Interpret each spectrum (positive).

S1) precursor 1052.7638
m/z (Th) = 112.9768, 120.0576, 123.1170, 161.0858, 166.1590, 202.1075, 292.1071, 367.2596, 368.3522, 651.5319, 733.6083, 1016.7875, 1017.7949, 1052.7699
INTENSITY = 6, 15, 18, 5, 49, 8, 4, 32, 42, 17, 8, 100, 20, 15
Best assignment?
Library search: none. Formula: undetermined. Precursor loses HCl to 1016.7875. Fragments with one fitting formula: 166.1590 C11H20N+, 123.1170 C9H15+. tR 1067 s. Energy setting: 30.

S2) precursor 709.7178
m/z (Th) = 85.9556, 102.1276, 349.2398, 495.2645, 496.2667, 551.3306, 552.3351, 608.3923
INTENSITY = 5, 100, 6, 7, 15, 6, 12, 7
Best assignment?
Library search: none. Candidate ion formulas, none certain: C45H93N2O3+ (42% of fragment height). Fragments with one fitting formula: 102.1276 C6H16N+. tR 1067 s. Energy setting: 30.

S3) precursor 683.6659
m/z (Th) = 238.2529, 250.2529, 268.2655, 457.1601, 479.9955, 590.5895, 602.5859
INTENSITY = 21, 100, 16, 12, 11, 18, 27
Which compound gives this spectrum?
Probably Cer 42:1;O3, C42H83NO4, as [M+NH4]+. tR 1067 s. Energy setting: 30.
Peak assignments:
  238.2529 C16H32N+
  250.2529 C17H32N+
  602.5859 C40H76NO2+ loss of C2H11NO2

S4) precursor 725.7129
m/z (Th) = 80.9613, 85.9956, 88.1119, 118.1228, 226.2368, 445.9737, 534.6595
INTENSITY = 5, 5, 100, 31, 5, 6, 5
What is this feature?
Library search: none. Candidate ion formulas, none certain: C45H93N2O4+ (57% of fragment height). Under C45H93N2O4+: assigned ions: 118.1228 C6H16NO+, 88.1119 C5H14N+. tR 1067 s. Energy setting: 30.

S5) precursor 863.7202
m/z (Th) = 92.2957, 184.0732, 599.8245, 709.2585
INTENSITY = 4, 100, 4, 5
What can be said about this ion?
Tentatively the lipid PC 40:0 (C48H96NO8P, [M+NH4]+). tR 1067 s. Energy setting: 30.
Peak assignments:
  184.0732 C5H15NO4P+

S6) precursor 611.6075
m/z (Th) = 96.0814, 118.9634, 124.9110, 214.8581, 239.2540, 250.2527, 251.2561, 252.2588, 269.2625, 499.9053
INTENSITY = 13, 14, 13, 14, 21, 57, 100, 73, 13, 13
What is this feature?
Ion formula probably C38H79N2O3+. Much of the strong signal is not assigned to this ion. tR 1067 s. Energy setting: 30.

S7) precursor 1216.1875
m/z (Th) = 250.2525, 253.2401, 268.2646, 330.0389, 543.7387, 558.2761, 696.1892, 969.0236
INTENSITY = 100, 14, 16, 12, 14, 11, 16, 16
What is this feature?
Tentatively the lipid Cer 39:1;O2 (C39H77NO3, [2M+H]+). This ion alone may not settle the call. tR 1068 s. Energy setting: 30.
Peak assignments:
  250.2525 C17H32N+

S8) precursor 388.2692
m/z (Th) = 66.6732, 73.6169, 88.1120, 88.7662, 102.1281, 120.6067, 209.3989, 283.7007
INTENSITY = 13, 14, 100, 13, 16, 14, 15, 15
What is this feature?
Ion formula probably C20H38NO6+. tR 1068 s. Energy setting: 30.
Peak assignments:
  88.1120 C5H14N+
  102.1281 C6H16N+
Chance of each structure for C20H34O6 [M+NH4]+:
  TXB2, CCCCCC(O)C=CC1OC(O)CC(O)C1CC=CCCCC(=O)O, p=14%
  none of these, p=86%

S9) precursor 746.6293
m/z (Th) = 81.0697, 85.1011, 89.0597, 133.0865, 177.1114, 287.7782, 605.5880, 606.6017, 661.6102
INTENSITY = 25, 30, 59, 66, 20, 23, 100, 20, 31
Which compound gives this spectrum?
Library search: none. Formula: undetermined. Fragments with one fitting formula: 89.0597 C4H9O2+, 85.1011 C6H13+, 81.0697 C6H9+. The spectrum may be mixed. tR 1068 s. Energy setting: 30.

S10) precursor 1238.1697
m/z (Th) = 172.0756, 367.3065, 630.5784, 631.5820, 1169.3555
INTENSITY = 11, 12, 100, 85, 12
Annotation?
Ion formula probably C78H154N2NaO6+. This ion alone may not settle the call. Much of the strong signal is not assigned to this ion. tR 1068 s. Energy setting: 30.

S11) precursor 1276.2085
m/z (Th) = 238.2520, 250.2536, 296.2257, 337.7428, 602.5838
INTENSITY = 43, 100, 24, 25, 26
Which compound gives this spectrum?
Ion formula probably C80H159N2O8+. This ion alone may not settle the call. tR 1068 s. Energy setting: 30.

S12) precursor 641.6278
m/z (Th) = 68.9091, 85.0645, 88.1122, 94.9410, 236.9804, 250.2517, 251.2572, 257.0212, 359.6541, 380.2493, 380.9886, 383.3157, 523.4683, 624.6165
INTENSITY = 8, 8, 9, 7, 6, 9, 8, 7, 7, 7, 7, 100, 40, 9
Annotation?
Ion formula probably C40H82NO4+. The selected precursor is its M+1 isotope peak. The spectrum may be mixed. tR 1068 s. Energy setting: 30.

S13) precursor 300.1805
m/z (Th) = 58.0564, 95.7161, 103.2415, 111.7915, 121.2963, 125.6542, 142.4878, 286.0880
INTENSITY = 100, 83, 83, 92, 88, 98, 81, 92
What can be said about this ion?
Ion formula probably C15H26NO5+. This scan alone may not settle the call. Much of the strong signal is not assigned to this ion. tR 1068 s. Energy setting: 30.

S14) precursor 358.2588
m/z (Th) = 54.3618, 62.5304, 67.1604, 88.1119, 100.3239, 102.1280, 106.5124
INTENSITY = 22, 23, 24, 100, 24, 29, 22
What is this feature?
Ion formula probably C19H36NO5+. This scan alone may not settle the call. The spectrum may be mixed. tR 1068 s. Energy setting: 30.
Peak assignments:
  88.1119 C5H14N+
  102.1280 C6H16N+

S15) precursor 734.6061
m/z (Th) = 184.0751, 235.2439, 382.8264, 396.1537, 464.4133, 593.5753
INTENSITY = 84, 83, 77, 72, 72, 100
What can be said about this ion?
Ion formula probably C41H85NO7P+. This scan alone may not settle the call. tR 1068 s. Energy setting: 30.

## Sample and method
Organism or sample type: Caenorhabditis elegans
Mass spectrometer: Thermo Orbitrap ID-X Tribrid
Genotype: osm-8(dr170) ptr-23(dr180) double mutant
Method: positive mode lipidomics, C18
Medium: NGM plates with OP50, 51 mM NaCl
Time: day 1 adult
Material: whole worms (day 1 adults)
Sample: sample source: C.Elegans tissue
Title: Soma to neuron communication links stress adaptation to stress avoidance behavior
